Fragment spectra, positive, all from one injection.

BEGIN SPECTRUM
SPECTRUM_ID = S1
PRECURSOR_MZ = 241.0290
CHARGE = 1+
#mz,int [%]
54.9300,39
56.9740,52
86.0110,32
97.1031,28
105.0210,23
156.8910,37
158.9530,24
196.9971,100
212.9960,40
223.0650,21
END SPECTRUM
Neutral losses: C2H4 to 212.9960. Observed at 102 s.

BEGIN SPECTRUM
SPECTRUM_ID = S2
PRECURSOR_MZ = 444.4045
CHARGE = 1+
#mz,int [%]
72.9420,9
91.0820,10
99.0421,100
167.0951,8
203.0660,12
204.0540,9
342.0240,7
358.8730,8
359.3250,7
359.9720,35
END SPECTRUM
Tentative composition C26H54NO4+. Some main peaks are unassigned, so the spectrum may be mixed. Observed at 102 s.

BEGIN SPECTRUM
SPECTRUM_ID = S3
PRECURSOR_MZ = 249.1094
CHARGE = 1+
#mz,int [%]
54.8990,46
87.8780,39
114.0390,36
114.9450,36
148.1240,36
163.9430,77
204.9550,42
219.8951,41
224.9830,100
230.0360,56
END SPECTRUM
Composition C12H18NaO4+; not identified further. This ion alone may not settle the call. Some main peaks are unassigned, so the spectrum may be mixed. Observed at 102 s.

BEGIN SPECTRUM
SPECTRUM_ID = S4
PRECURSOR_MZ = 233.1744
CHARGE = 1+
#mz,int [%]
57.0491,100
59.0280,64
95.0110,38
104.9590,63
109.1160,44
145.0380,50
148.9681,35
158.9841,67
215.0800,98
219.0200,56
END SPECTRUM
Not annotated. Observed at 102 s.

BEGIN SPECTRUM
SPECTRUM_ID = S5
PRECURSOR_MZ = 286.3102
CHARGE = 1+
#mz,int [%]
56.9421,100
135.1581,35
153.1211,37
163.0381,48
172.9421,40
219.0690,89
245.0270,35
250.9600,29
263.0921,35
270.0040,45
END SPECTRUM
Tentative composition C18H40NO+. Some main peaks are unassigned, so the spectrum may be mixed. Observed at 103 s.

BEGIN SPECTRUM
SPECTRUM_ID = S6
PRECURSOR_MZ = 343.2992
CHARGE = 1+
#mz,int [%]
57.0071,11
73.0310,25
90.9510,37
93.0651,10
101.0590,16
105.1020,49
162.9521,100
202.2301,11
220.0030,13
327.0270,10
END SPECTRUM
Unassigned. Observed at 103 s.

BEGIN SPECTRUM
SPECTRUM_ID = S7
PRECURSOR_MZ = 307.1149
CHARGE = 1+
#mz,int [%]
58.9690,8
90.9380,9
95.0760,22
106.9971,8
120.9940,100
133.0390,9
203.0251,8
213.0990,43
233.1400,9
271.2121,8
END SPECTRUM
Tentative composition C14H20NaO6+. This ion alone may not settle the call. Some main peaks are unassigned, so the spectrum may be mixed. Observed at 103 s.

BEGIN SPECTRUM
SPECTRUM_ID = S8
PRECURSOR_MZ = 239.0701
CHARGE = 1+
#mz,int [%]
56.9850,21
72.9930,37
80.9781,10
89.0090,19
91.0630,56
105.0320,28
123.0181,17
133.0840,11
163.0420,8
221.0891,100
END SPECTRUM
Unassigned. Observed at 103 s.

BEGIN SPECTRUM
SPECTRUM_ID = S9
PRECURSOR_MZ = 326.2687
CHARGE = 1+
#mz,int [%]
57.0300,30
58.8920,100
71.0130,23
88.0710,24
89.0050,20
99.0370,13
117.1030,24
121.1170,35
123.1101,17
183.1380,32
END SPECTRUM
Tentative composition C19H36NO3+. Some main peaks are unassigned, so the spectrum may be mixed. Observed at 103 s.

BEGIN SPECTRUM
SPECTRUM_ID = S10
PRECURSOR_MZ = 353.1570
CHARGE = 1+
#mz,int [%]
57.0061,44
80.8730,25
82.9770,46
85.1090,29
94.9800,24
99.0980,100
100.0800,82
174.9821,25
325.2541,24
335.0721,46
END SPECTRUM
Unassigned. Observed at 103 s.

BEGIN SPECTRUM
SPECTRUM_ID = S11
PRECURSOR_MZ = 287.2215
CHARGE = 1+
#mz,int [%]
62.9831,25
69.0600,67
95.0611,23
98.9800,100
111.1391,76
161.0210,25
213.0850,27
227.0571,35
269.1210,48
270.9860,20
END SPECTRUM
Composition C16H31O4+; not identified further. A better scan would help confirm this. Some main peaks are unassigned, so the spectrum may be mixed. Observed at 104 s.

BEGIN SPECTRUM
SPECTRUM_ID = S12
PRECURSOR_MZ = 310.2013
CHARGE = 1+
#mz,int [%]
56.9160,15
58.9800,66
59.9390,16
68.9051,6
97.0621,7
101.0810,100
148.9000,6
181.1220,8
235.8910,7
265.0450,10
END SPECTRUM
Tentative composition C17H28NO4+. Observed at 104 s.

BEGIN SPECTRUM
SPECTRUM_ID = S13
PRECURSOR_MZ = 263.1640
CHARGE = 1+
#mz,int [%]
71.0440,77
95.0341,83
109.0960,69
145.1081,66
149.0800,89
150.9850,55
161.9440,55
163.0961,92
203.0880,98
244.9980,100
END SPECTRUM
Unassigned. Observed at 105 s.

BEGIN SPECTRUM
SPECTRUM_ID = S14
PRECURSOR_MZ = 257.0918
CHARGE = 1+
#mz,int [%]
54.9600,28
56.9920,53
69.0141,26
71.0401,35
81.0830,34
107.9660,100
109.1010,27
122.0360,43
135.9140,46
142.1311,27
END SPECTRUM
Unassigned. Observed at 105 s.

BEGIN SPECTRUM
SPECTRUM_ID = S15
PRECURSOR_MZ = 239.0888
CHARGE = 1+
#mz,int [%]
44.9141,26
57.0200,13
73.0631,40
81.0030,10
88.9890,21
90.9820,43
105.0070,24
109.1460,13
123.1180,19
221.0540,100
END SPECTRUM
Tentative composition C10H16NaO5+. This ion alone may not settle the call. Some main peaks are unassigned, so the spectrum may be mixed. Observed at 105 s.

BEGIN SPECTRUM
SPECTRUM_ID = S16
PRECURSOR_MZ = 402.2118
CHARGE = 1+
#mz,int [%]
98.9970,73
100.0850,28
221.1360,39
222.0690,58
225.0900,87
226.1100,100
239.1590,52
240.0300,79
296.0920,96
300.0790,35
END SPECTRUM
Reads as siloxane background ion. A better scan would help confirm this. Confidence 0.93. Observed at 105 s.

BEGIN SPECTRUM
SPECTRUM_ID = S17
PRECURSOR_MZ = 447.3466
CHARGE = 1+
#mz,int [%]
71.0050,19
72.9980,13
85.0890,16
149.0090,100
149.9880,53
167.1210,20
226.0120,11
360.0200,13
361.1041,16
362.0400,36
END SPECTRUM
Tentative composition C28H47O4+. A better scan would help confirm this. Some main peaks are unassigned, so the spectrum may be mixed. Observed at 106 s.

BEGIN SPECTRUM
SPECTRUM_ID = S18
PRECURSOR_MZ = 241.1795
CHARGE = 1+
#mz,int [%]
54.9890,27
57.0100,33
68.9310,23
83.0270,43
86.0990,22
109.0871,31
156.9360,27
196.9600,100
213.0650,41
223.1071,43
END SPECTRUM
Not annotated. Observed at 106 s.

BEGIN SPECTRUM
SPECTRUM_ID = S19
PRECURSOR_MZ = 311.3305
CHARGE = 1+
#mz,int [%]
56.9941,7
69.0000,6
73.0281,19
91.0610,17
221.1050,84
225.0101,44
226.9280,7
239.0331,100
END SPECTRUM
Reads as siloxane background ion. A better scan would help confirm this. Confidence 0.93. Observed at 106 s.

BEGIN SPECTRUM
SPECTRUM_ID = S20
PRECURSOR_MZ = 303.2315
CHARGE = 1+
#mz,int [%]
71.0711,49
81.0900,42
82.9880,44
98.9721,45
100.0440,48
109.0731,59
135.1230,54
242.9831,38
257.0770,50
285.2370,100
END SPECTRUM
Tentative composition C20H31O2+. A better scan would help confirm this. Some main peaks are unassigned, so the spectrum may be mixed. Observed at 106 s.

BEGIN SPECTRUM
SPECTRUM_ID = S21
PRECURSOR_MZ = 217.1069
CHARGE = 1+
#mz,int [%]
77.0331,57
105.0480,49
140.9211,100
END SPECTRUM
Tentative composition C10H17O5+. This ion alone may not settle the call. Some main peaks are unassigned, so the spectrum may be mixed. Observed at 106 s.

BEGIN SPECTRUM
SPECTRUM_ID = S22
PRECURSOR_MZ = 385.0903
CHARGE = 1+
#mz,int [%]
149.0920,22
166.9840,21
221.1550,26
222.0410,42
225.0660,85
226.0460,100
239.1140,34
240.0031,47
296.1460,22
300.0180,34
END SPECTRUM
Reads as siloxane background ion. A better scan would help confirm this. Confidence 0.93. Observed at 106 s.

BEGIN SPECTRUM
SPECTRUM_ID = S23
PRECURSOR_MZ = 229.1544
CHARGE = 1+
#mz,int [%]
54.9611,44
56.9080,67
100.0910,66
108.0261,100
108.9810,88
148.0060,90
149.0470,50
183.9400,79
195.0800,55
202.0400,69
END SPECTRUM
Tentative composition C11H21N2O3+. A better scan would help confirm this. Some main peaks are unassigned, so the spectrum may be mixed. Observed at 106 s.

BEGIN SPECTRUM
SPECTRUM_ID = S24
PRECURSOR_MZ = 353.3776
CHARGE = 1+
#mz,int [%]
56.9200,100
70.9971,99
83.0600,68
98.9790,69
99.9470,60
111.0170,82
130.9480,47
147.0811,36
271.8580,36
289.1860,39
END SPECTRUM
Not annotated. Observed at 106 s.

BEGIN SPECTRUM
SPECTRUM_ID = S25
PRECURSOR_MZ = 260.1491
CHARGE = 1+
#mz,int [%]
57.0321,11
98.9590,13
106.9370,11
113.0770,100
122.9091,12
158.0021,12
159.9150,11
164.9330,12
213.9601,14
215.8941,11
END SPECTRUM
Tentative composition C12H22NO5+. A better scan would help confirm this. Some main peaks are unassigned, so the spectrum may be mixed. Observed at 107 s.

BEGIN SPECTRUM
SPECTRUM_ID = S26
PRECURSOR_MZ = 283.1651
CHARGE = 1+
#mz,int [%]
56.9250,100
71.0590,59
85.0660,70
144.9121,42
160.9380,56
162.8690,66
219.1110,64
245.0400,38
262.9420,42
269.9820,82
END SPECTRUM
Tentative composition C14H23N2O4+. A better scan would help confirm this. Some main peaks are unassigned, so the spectrum may be mixed. Observed at 107 s.

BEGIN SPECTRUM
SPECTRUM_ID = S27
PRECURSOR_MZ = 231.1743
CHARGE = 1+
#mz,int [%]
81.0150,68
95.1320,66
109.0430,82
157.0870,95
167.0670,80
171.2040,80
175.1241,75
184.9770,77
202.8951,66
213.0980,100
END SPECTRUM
Unknown. Observed at 108 s.

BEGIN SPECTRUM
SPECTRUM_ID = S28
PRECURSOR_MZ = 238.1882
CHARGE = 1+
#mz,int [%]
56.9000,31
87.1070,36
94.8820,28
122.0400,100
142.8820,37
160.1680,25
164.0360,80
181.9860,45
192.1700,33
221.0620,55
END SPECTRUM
No annotation. Observed at 109 s.

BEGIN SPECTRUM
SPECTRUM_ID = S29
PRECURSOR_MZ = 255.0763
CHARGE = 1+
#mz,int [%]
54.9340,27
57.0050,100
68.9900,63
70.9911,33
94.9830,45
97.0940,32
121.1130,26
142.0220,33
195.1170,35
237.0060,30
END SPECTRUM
No annotation. Observed at 109 s.

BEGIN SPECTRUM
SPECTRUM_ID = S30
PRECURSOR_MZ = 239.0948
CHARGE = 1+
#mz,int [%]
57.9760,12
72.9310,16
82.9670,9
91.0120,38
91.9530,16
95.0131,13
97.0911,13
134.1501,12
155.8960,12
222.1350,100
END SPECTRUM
No annotation. Observed at 109 s.

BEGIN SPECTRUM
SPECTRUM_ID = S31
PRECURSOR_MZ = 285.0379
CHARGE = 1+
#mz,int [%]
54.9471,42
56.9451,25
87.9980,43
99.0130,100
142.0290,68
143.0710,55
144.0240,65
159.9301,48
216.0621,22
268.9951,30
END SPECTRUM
Unknown. Observed at 109 s.

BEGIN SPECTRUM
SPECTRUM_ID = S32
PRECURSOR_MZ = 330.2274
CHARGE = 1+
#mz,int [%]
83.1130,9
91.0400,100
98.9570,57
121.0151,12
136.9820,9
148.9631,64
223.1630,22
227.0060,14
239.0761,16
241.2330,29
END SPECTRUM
Tentative composition C17H32NO5+. Some main peaks are unassigned, so the spectrum may be mixed. Observed at 109 s.

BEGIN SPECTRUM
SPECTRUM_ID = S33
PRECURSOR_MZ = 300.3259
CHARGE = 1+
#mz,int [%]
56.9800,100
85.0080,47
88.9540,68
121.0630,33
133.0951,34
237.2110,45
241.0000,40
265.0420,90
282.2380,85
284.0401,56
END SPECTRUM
Not annotated. Observed at 110 s.

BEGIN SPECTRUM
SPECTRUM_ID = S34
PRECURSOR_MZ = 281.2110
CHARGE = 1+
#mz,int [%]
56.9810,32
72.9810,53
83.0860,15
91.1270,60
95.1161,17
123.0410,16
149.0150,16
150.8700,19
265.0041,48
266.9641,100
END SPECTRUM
Tentative composition C17H29O3+. This spectrum alone may not be enough to confirm it. Some main peaks are unassigned, so the spectrum may be mixed. Observed at 110 s.

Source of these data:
Species: Homo sapiens
Instrument: Orbitrap Eclipse
Sample: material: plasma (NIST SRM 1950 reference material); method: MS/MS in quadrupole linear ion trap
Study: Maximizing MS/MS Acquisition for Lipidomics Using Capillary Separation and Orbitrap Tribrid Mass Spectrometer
